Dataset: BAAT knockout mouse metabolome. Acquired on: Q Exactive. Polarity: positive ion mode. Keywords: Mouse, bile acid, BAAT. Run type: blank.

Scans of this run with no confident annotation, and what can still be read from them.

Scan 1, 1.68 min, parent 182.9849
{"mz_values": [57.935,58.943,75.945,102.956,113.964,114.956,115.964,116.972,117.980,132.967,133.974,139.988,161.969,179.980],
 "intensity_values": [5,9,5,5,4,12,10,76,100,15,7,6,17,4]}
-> Reads as inorganic or metal-containing ion.

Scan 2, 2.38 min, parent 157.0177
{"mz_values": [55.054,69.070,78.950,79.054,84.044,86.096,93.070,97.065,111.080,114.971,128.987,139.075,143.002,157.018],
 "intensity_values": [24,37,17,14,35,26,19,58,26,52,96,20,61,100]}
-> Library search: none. Formula: undetermined. Neutral losses: C2H4 to 128.987, C3H6 to 114.971. By mass alone: 84.044 C4H6NO+, 79.054 C6H7+. Commonly read as 84.044 (glutamate or glutamine fragment), though other structures fit.

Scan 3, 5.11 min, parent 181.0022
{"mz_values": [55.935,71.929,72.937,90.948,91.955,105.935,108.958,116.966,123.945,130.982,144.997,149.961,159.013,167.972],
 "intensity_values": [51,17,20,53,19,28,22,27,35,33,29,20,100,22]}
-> Reads as inorganic or metal-containing ion.
